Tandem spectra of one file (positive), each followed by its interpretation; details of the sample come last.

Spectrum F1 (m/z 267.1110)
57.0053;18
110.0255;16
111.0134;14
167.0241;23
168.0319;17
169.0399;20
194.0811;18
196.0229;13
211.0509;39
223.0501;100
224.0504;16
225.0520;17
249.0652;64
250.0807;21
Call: Best ion formula, uncertain: C16H15N2O2+. It comes off at 79 s.

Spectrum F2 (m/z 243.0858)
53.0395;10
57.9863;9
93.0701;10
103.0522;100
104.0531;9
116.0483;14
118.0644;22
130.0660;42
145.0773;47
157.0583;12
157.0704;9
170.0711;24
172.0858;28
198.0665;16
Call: Likely lumichrome, Cc1cc2nc3[nH]c(=O)[nH]c(=O)c3nc2cc1C (C12H10N4O2, [M+H]+). It comes off at 80 s.

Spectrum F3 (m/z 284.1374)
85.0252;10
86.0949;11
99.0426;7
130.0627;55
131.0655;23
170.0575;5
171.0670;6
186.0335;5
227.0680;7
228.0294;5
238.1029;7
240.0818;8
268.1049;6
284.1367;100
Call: Composition C16H18N3O2+; not identified further. It comes off at 80 s.

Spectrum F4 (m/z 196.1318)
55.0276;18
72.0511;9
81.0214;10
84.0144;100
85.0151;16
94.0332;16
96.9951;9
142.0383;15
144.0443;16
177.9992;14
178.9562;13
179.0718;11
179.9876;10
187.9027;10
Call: Best ion formula, uncertain: C11H18NO2+. This scan alone may not settle the call. Much of the strong signal is not assigned to this ion. It comes off at 83 s.

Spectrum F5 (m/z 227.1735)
69.0703;10 <C5H9+>
70.0639;85 <C4H8N+>
72.0416;18
82.0613;8
86.0957;100 <C5H12N+>
98.0969;9 <C6H12N+>
102.0325;10 <C7H4N+>
114.0902;33 <C6H12NO+>
115.0973;8
146.0567;14
154.1572;19 <C10H20N+>
182.1508;22
200.1043;8
227.1715;8
Call: Best ion formula, uncertain: C12H23N2O2+. Likely class: Carboxylic acids and derivatives. This scan alone may not settle the call. It comes off at 89 s.
Candidates, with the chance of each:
  Leucylleucine, CC(C)CC(N)C(=O)NC(CC(C)C)C(=O)O as [M+H-H2O]+ 19%
  Cyclo-(Leu-Ile), CCC(C)C1N=C(O)C(CC(C)C)N=C1O as [M+H]+ 7%
  other 74%

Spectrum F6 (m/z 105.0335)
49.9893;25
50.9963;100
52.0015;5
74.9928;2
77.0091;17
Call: Best ion formula, uncertain: C7H5O+. This scan alone may not settle the call. Much of the strong signal is not assigned to this ion. It comes off at 94 s.

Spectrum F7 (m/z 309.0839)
70.0647;5
179.0613;5 <C12H7N2+>
181.0883;4
197.1285;3
219.0720;3
226.0853;3
226.1364;6
263.0786;36 <C16H11N2O2+>
264.0806;4
266.0396;3
283.0997;3
291.0745;85 <C17H11N2O3+>
292.0812;15
309.0862;100 <precursor>
Call: Ion C17H13N2O4+, likely [M+H]+ of C17H12N2O4; structure open. This scan alone may not settle the call. It comes off at 95 s.
Candidates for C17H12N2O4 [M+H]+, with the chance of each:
  Flazin, O=C(O)c1cc2c([nH]c3ccccc32)c(-c2ccc(CO)o2)n1 34%
  other 66%

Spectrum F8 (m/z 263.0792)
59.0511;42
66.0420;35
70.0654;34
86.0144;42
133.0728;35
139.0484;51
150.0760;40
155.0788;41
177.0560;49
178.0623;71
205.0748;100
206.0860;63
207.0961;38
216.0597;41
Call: Best ion formula, uncertain: C14H12N2NaO2+. Another ion of the same compound would help confirm this. It comes off at 96 s.

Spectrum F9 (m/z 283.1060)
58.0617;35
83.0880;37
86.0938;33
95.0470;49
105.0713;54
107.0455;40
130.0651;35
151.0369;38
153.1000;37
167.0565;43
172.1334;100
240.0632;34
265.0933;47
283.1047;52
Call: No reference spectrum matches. No formula scored well. Fragments with one fitting formula: 130.0651 C9H8N+. Possible markers: 130.0651 (indole methylene). It comes off at 100 s.

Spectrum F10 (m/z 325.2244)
84.0821;9 <C5H10N+>
86.0958;100 <C5H12N+>
87.1022;5
91.0544;23 <C7H7+ benzyl/tropylium>
112.0739;6 <C6H10NO+>
127.0953;5
149.1112;5
202.0797;9
215.0732;7
224.1425;6 <C16H18N+>
233.1624;33 <C14H21N2O+>
236.1017;6
264.1878;6
325.2250;8 <precursor>
Call: Likely Denatonium, CC[N+](CC)(CC(=O)Nc1c(C)cccc1C)Cc1ccccc1 (C21H29N2O, [M]+). Likely class: Carboxylic acids and derivatives. It comes off at 102 s.
Candidates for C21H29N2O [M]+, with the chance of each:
  Denatonium, CC[N+](CC)(CC(=O)Nc1c(C)cccc1C)Cc1ccccc1 85%
  other 15%

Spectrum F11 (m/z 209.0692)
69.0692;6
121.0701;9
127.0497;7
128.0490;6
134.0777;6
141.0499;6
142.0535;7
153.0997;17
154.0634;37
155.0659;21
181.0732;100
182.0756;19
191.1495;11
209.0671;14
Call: Best ion formula, uncertain: C13H9N2O+. This scan alone may not settle the call. It comes off at 106 s.

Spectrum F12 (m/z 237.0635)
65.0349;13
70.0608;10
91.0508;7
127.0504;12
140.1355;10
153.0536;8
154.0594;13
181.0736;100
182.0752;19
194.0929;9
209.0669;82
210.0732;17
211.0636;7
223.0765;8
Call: Composition C14H9N2O2+; not identified further. This scan alone may not settle the call. It comes off at 106 s.

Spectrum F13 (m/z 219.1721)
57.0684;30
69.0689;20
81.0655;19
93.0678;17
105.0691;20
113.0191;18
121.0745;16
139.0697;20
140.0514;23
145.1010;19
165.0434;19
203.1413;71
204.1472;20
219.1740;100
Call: Composition C15H23O+; not identified further. This scan alone may not settle the call. It comes off at 108 s.

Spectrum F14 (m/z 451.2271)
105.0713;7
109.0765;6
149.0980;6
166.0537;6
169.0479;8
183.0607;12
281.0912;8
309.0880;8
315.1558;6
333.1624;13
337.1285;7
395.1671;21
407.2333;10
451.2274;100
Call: Composition C22H36NaO8+; not identified further. Another ion of the same compound would help confirm this. It comes off at 109 s.

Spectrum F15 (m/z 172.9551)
74.0150;100
75.0209;13
84.9840;3
108.9837;80
109.9893;12
110.9806;28
144.9596;8 <C6H3Cl2+>
146.9569;5
Call: Best ion formula, uncertain: C7H3Cl2O+. It comes off at 112 s.
Candidates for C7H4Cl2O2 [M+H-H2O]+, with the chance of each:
  2,6-dichlorobenzoic acid, O=C(O)c1c(Cl)cccc1Cl 45%
  other 55%

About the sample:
Sample origin: Antarctic bacteria
Acquired on: Agilent QTOF
Study: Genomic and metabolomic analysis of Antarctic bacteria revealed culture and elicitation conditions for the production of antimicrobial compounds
Tags: Metabolome, Antarctic, Bacteria
